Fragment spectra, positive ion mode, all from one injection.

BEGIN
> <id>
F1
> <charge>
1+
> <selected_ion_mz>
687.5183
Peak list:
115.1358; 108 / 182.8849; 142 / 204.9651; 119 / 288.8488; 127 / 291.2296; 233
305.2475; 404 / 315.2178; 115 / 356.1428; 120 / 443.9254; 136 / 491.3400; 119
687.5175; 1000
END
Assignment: Tentative composition C42H71O7+. Observed at 19.4 min. Collision energy 25.

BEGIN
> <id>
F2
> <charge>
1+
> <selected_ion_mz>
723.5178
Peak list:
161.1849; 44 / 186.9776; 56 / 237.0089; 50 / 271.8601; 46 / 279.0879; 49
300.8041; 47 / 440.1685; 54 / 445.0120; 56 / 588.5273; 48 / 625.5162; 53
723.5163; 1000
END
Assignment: Tentative composition C43H72NaO7+. Another ion of the same compound would help confirm this. Observed at 19.4 min. Collision energy 25.

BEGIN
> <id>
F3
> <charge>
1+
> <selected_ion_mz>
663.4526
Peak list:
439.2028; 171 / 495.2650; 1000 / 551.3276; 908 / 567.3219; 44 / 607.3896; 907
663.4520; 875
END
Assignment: Ion formula C42H64O4P+; adduct and structure open. Observed at 19.7 min. Collision energy 25.

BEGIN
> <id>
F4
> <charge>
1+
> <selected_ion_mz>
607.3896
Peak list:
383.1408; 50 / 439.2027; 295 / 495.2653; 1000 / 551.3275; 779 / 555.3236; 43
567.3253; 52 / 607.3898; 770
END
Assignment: C38H56O4P+; most likely C38H55O4P as [M+H]+. No structure assigned. Observed at 19.7 min. Collision energy 25.

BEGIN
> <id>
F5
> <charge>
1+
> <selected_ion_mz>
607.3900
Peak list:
383.1414; 65 / 439.2025; 299 / 495.2649; 1000 C30H40O4P+ / 551.3272; 679 C34H48O4P+ loss of C4H8 / 607.3895; 771 precursor
END
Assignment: C38H56O4P+; most likely C38H55O4P as [M+H]+. No structure assigned. Likely class: Organic phosphoric acids and derivatives. (p = 0.87). Observed at 19.8 min. Collision energy 25.
Possible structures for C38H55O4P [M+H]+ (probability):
  CC(C)(C)c1ccc(OP(=O)(Oc2ccc(C(C)(C)C)cc2C(C)(C)C)Oc2ccc(C(C)(C)C)cc2C(C)(C)C)cc1 (in silico) 0.16
  (2-tert-butylphenyl) bis(2,4-ditert-butylphenyl) phosphate, CC(C)(C)c1ccc(OP(=O)(Oc2ccccc2C(C)(C)C)Oc2ccc(C(C)(C)C)cc2C(C)(C)C)c(C(C)(C)C)c1 0.04
  none of these 0.80

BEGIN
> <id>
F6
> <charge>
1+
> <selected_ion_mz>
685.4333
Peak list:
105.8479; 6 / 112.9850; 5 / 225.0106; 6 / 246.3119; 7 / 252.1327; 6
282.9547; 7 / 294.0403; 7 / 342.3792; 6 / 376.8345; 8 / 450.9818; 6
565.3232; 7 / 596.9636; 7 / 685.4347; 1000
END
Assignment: Tentative composition C42H63NaO4P+. Another ion of the same compound would help confirm this. Observed at 19.8 min. Collision energy 25.

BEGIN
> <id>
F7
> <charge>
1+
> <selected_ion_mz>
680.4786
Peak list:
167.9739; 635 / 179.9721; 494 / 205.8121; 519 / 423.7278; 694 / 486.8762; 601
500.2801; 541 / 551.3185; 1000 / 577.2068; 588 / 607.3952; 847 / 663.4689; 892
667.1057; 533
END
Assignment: Tentative composition C42H67NO4P+. A better scan would help confirm this. Much of the strong signal is not assigned to this ion. Observed at 19.9 min. Collision energy 25.

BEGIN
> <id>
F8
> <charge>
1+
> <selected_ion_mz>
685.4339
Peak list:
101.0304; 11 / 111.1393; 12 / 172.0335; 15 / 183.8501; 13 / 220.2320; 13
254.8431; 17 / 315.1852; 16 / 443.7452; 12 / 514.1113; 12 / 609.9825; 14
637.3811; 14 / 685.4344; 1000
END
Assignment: Tentative composition C42H63NaO4P+. Another ion of the same compound would help confirm this. Observed at 19.9 min. Collision energy 25.

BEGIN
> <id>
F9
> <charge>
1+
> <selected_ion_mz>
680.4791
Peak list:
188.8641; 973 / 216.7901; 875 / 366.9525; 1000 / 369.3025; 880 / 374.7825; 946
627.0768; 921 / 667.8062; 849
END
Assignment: Tentative composition C42H67NO4P+. A better scan would help confirm this. Much of the strong signal is not assigned to this ion. Observed at 19.9 min. Collision energy 25.

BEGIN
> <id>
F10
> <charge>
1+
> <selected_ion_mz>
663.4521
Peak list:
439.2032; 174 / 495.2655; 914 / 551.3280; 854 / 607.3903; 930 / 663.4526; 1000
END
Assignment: Ion formula C42H64O4P+; adduct and structure open. Observed at 20.0 min. Collision energy 25.

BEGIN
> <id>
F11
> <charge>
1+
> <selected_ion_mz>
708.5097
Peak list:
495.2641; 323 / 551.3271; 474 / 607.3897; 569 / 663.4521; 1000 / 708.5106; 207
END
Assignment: Tentative formulas, best first: C44H71NO4P+ (73% of fragment height). Observed at 20.0 min. Collision energy 25.

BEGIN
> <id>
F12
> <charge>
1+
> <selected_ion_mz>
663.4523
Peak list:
439.2020; 192 C26H32O4P+ / 495.2649; 990 C30H40O4P+ / 551.3273; 890 C34H48O4P+ / 555.3199; 41 / 567.3215; 59
607.3899; 930 C38H56O4P+ loss of C4H8 / 663.4520; 1000 precursor
END
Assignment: Tentatively Tris(2,4-di-tert-butylphenyl)phosphate, CC(C)(C)c1ccc(OP(=O)(Oc2ccc(C(C)(C)C)cc2C(C)(C)C)Oc2ccc(C(C)(C)C)cc2C(C)(C)C)c(C(C)(C)C)c1 (C42H63O4P, [M+H]+). Likely class: Organic phosphoric acids and derivatives. (p = 0.62). Observed at 20.1 min. Collision energy 25.
Possible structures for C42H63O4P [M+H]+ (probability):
  Tris(2,4-di-tert-butylphenyl)phosphate, CC(C)(C)c1ccc(OP(=O)(Oc2ccc(C(C)(C)C)cc2C(C)(C)C)Oc2ccc(C(C)(C)C)cc2C(C)(C)C)c(C(C)(C)C)c1 0.62
  tris(3,5-ditert-butylphenyl) phosphate, CC(C)(C)c1cc(OP(=O)(Oc2cc(C(C)(C)C)cc(C(C)(C)C)c2)Oc2cc(C(C)(C)C)cc(C(C)(C)C)c2)cc(C(C)(C)C)c1 0.04
  none of these 0.34

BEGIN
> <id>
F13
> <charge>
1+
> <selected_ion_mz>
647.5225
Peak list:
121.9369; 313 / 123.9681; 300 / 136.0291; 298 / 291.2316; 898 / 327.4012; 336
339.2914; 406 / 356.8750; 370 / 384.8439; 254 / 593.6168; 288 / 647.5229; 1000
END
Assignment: Tentative composition C40H71O6+. A better scan would help confirm this. Observed at 20.3 min. Collision energy 25.

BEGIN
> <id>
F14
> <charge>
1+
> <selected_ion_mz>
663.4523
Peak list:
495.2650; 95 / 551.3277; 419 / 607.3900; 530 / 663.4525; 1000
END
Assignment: Likely Tris(2,4-di-tert-butylphenyl)phosphate, CC(C)(C)c1ccc(OP(=O)(Oc2ccc(C(C)(C)C)cc2C(C)(C)C)Oc2ccc(C(C)(C)C)cc2C(C)(C)C)c(C(C)(C)C)c1 (C42H63O4P, [M+H]+). Observed at 20.4 min. Collision energy 25.

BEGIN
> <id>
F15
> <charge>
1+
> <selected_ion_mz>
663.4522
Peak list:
305.2468; 25 / 495.2647; 103 C30H40O4P+ / 551.3270; 412 C34H48O4P+ / 607.3893; 490 C38H56O4P+ loss of C4H8 / 661.5373; 39
663.4517; 1000 precursor
END
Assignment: Likely Tris(2,4-di-tert-butylphenyl)phosphate, CC(C)(C)c1ccc(OP(=O)(Oc2ccc(C(C)(C)C)cc2C(C)(C)C)Oc2ccc(C(C)(C)C)cc2C(C)(C)C)c(C(C)(C)C)c1 (C42H63O4P, [M+H]+). Likely class: Organic phosphoric acids and derivatives. (p = 0.76). Observed at 20.5 min. Collision energy 25.
Possible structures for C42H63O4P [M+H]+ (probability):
  Tris(2,4-di-tert-butylphenyl)phosphate, CC(C)(C)c1ccc(OP(=O)(Oc2ccc(C(C)(C)C)cc2C(C)(C)C)Oc2ccc(C(C)(C)C)cc2C(C)(C)C)c(C(C)(C)C)c1 0.76
  none of these 0.24

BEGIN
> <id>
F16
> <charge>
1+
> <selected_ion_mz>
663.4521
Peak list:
112.0534; 32 / 133.1384; 49 / 184.1745; 36 / 439.2055; 47 / 495.2652; 263
551.3272; 445 C34H48O4P+ / 563.2487; 38 / 607.3890; 532 C38H56O4P+ loss of C4H8 / 655.8845; 45 / 661.5464; 49
663.4516; 1000 precursor
END
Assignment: Likely Tris(2,4-di-tert-butylphenyl)phosphate, CC(C)(C)c1ccc(OP(=O)(Oc2ccc(C(C)(C)C)cc2C(C)(C)C)Oc2ccc(C(C)(C)C)cc2C(C)(C)C)c(C(C)(C)C)c1 (C42H63O4P, [M+H]+). Likely class: Organic phosphoric acids and derivatives. (p = 0.75). Observed at 20.7 min. Collision energy 25.
Possible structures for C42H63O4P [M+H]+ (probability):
  Tris(2,4-di-tert-butylphenyl)phosphate, CC(C)(C)c1ccc(OP(=O)(Oc2ccc(C(C)(C)C)cc2C(C)(C)C)Oc2ccc(C(C)(C)C)cc2C(C)(C)C)c(C(C)(C)C)c1 0.75
  none of these 0.25

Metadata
Sample origin: Hevea collina
MS platform: Thermo LTQ XL
Study design: Latex lipidomes of six Hevea species and varieties were compared to find lipid differences that may underlie latex properties. H. brasiliensis was compared with related Hevea species, using three biological replicates per sample.
Run details: method: positive mode, reversed phase C18; material: latex; species: H. collina; chromatography: Reversed phase; CERI L-column3 C18 Metal-Free column (100 x 2mm, 2µm); sample source: Latex
Project: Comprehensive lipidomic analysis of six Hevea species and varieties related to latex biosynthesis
